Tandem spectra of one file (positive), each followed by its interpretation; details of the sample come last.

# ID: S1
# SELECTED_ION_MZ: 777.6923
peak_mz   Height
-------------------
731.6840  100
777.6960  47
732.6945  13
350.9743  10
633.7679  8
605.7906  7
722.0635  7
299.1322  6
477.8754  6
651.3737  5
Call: Ion formula C47H94NaO6+; adduct and structure open. This scan alone may not settle the call. tR 3.4 min.

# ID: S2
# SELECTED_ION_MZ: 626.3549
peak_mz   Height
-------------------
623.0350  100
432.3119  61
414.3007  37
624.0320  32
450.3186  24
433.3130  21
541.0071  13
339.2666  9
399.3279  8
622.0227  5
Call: Likely formula C32H51NO11 ([M+H]+, ion C32H52NO11+). Some main peaks are unassigned, so the spectrum may be mixed. tR 3.4 min.

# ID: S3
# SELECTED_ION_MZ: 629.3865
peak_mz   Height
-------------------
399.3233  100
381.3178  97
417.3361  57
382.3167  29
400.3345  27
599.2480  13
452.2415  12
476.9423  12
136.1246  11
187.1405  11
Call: Ion formula C33H57O11+; adduct and structure open. This scan alone may not settle the call. tR 3.5 min.

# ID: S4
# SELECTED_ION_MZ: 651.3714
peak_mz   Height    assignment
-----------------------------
475.3420  100       C27H48NaO5+
651.3786  67        precursor
476.3454  30
299.1353  23        C11H23O9+
315.1069  12
475.4622  12
587.2067  12
468.8005  12
128.9603  11
566.1381  10
Call: Likely formula C33H56O11 ([M+Na]+, ion C33H56NaO11+). Likely class: Steroids and steroid derivatives. Another ion of the same compound would help confirm this. tR 3.5 min.

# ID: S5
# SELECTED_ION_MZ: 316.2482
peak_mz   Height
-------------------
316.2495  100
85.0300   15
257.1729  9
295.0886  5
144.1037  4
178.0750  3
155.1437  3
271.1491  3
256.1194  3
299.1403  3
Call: Best ion formula, uncertain: C17H34NO4+. tR 3.5 min.

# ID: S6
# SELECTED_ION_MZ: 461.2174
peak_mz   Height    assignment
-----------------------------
285.1859  100       C19H25O2+
267.1765  21        C19H23O+
244.1400  19
275.0651  18
215.1022  17
173.0617  14        C11H9O2+
268.1781  9
461.2184  9         precursor
141.0204  9         C6H5O4+
197.0973  9         C14H13O+
Call: Best ion formula, uncertain: C25H33O8+. tR 3.6 min.

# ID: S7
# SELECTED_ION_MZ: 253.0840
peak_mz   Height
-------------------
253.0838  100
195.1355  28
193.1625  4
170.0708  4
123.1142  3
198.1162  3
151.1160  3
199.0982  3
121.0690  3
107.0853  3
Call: Ion formula C14H14NaO3+; adduct and structure open. Another ion of the same compound would help confirm this. tR 3.7 min.

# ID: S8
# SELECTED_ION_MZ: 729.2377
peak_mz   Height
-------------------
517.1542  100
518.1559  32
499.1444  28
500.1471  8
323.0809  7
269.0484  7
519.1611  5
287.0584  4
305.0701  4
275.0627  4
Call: Tentative formulas, best first: C34H42NaO16+ (score 0.12, explains 98%). tR 3.7 min.

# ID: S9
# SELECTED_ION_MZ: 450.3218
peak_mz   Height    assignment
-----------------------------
414.3011  100       C26H40NO3+
415.3035  23
432.3106  19        C26H42NO4+
165.1305  9
147.1137  8
224.1269  8
213.1586  7
332.9148  7
137.1419  6
433.3139  6
Call: [M+H]+ of C26H43NO5; best candidate, uncertain: glycodeoxycholic acid, CC(CCC(=O)NCC(=O)O)C1CCC2C3CCC4CC(O)CCC4(C)C3CC(O)C12C. Likely class: Steroids and steroid derivatives. tR 3.7 min.
Possible structures for C26H43NO5 [M+H]+ (probability): glycodeoxycholic acid, CC(CCC(=O)NCC(=O)O)C1CCC2C3CCC4CC(O)CCC4(C)C3CC(O)C12C (56%) | Glycohyodeoxycholic acid, CC(CCC(=O)NCC(=O)O)C1CCC2C3CC(O)C4CC(O)CCC4(C)C3CCC12C (5%) | other (39%)

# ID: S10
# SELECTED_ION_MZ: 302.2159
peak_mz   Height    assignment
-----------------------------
165.1639  100       C12H21+
285.1893  85        C16H29O2S+
207.1749  54        C14H23O+
189.1646  43        C14H21+
302.2118  36
133.1014  24        C10H13+
285.2437  16
123.1173  16        C9H15+
143.1080  16        C8H15O2+
159.7969  16
Call: Ion formula C16H32NO2S+; adduct and structure open. This scan alone may not settle the call. tR 3.8 min.

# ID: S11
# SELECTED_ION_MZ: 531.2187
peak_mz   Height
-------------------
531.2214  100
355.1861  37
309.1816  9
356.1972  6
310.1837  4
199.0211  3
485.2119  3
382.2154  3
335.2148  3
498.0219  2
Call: Best ion formula, uncertain: C26H36NaO10+. This scan alone may not settle the call. tR 3.8 min.

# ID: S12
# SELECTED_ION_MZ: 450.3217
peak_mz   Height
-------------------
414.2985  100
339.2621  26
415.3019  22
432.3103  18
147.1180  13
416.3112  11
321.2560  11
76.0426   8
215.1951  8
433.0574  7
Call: Ion formula C26H44NO5+; adduct and structure open. tR 3.8 min.

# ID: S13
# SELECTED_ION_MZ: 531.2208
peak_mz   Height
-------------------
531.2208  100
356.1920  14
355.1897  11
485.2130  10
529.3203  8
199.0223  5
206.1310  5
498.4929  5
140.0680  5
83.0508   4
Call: Best ion formula, uncertain: C26H36NaO10+. This scan alone may not settle the call. tR 3.8 min.

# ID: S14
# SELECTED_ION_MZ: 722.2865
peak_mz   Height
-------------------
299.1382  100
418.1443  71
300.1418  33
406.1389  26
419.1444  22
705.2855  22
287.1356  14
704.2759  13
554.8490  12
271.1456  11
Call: Tentative formulas, best first: C38H44NO13+ (score 0.27, explains 88%). Precursor loses H2O to 704.2759. tR 3.8 min.

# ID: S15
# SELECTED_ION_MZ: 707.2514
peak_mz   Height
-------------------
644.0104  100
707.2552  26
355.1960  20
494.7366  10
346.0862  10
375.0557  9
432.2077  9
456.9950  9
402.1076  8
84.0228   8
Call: Best ion formula, uncertain: C32H44NaO16+. Some main peaks are unassigned, so the spectrum may be mixed. tR 3.9 min.

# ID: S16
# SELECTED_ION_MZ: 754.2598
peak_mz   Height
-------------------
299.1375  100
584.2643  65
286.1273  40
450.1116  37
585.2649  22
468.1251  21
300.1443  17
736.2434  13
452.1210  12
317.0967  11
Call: Tentative formulas, best first: C34H44NO18+ (score 0.11, explains 91%). tR 3.9 min.

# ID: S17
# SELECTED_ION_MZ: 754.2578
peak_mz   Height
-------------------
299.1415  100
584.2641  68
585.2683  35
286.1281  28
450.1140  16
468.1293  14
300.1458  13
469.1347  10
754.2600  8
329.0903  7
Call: Tentative formulas, best first: C34H44NO18+ (score 0.30, explains 87%). tR 3.9 min.

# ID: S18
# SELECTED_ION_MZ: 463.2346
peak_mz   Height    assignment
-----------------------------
287.2014  100       C19H27O2+
191.1066  62        C12H15O2+
205.1188  34
288.2074  30
217.1214  28        C14H17O2+
428.3213  18
251.1787  16        C19H23+
265.2560  12
429.2960  11
95.0889   11
Call: Ion formula C25H35O8+; adduct and structure open. This scan alone may not settle the call. tR 4.0 min.

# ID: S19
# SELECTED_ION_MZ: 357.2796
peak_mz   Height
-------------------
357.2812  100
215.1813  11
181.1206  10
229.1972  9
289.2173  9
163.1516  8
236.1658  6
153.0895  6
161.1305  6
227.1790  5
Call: Best ion formula, uncertain: C24H37O2+. tR 4.1 min.

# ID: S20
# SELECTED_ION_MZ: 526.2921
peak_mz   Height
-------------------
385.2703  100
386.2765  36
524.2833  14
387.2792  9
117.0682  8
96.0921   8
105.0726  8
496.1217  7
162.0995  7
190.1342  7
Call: Best ion formula, uncertain: C27H45NO7P+. Likely class: Glycerophospholipids. tR 4.2 min.

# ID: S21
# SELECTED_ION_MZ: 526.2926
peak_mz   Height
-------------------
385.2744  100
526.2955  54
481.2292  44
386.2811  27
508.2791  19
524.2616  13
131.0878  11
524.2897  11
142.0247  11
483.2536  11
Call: Ion formula C27H45NO7P+; adduct and structure open. tR 4.2 min.

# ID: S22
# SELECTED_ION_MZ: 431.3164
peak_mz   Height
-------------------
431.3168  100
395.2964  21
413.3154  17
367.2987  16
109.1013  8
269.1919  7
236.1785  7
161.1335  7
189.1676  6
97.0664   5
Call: Ion formula C27H43O4+; adduct and structure open. tR 4.4 min.

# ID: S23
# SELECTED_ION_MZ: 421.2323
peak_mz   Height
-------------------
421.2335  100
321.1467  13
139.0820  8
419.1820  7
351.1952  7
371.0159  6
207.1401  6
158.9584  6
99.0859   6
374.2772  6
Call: [M+Na]+ of C18H39O7P; best candidate, uncertain: Tri(butoxyethyl)phosphate, CCCCOCCOP(=O)(OCCOCCCC)OCCOCCCC. tR 4.6 min.

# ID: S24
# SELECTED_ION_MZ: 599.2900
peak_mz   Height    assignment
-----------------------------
313.1552  100
314.1588  24
597.3752  11
341.3047  11
299.1441  10
597.5762  7
392.1863  5
285.1588  5
421.2784  5
196.0734  5         C8H10N3O3+
Call: Likely formula C34H38N4O6 ([M+H]+, ion C34H39N4O6+). This scan alone may not settle the call. tR 4.7 min.
Possible structures for C34H38N4O6 [M+H]+ (probability): C=CC1=C(C)C(=O)NC1=Cc1[nH]c(C(C)c2[nH]c(C=C3NC(=O)C(C)=C3C=C)c(C)c2CCC(=O)O)c(CCC(=O)O)c1C (6%) | C=CC1=C(C)C(=Cc2[nH]c(Cc3[nH]c(C=C4NC(=O)C(C)=C4C=C)c(C)c3CCC(=O)O)c(CCC(=O)OC)c2C)NC1=O (4%) | C=CC1=C(C)C(=Cc2[nH]c(Cc3[nH]c(C=C4NC(=O)C(C)=C4C=C)c(C)c3CCC(=O)OC)c(CCC(=O)O)c2C)NC1=O (3%) | C=CC1=C(C)C(=O)NC1=Cc1[nH]c(Cc2[nH]c(C=C3NC(=O)C(C)=C3C=C)c(C)c2CCC(=O)OC)c(CCC(=O)O)c1C (3%) | other (84%)

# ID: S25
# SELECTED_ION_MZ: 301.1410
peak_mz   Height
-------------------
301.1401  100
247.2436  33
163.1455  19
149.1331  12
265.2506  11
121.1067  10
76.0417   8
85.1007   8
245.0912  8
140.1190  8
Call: Best ion formula, uncertain: C16H22NaO4+. This scan alone may not settle the call. tR 4.7 min.

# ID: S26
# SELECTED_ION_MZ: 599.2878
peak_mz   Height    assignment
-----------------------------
313.1556  100
341.3045  80
466.1971  32
314.1581  23
299.1452  21        C22H19O+
155.0100  14        C5H3N2O4+
283.2617  11
406.2830  10
583.3291  9
343.3100  9
Call: Likely formula C34H38N4O6 ([M+H]+, ion C34H39N4O6+). Likely class: Tetrapyrroles and derivatives. This scan alone may not settle the call. tR 4.7 min.
Possible structures for C34H38N4O6 [M+H]+ (probability): C=CC1=C(C)C(=Cc2[nH]c(Cc3[nH]c(C=C4NC(=O)C(C)=C4C=C)c(C)c3CCC(=O)O)c(CCC(=O)OC)c2C)NC1=O (15%) | C=CC1=C(C)C(=Cc2[nH]c(Cc3[nH]c(C=C4NC(=O)C(C)=C4C=C)c(C)c3CCC(=O)OC)c(CCC(=O)O)c2C)NC1=O (5%) | C=CC1=C(C)C(=O)NC1=Cc1[nH]c(Cc2[nH]c(C=C3NC(=O)C(C)=C3C=C)c(C)c2CCC(=O)OC)c(CCC(=O)O)c1C (5%) | COc1cc(-c2ccc(N(C)CCN(C)c3ccc(-c4cc(OC)c(C(C)=O)c(OC)c4)nc3)cn2)cc(OC)c1C(C)=O (5%) | C=CC1=C(C)C(=Cc2[nH]c(Cc3[nH]c(C=C4NC(=O)C(C=C)=C4C)c(C)c3CCC(=O)OC)c(CCC(=O)O)c2C)NC1=O (3%) | other (67%)

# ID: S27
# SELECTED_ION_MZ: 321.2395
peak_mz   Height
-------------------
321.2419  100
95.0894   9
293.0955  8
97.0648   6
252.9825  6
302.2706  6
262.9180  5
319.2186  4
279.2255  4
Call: Best ion formula, uncertain: C20H33O3+. This scan alone may not settle the call. tR 4.8 min.

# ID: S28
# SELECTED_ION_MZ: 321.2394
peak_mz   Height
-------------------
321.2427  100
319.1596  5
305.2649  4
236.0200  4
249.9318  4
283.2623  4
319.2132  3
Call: Best ion formula, uncertain: C20H33O3+. This scan alone may not settle the call. tR 4.8 min.

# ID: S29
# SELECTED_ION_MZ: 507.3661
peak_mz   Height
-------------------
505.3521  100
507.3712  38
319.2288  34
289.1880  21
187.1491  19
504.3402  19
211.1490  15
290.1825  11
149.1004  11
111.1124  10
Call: Best ion formula, uncertain: C30H51O6+. This scan alone may not settle the call. tR 4.8 min.

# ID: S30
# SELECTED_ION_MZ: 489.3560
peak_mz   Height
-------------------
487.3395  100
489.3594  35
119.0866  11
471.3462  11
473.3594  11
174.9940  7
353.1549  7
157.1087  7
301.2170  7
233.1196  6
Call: Ion formula C30H49O5+; adduct and structure open. This scan alone may not settle the call. tR 4.9 min.

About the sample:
Species: Homo sapiens
Instrument: maXis
Project: DrugMetabolism
MassIVE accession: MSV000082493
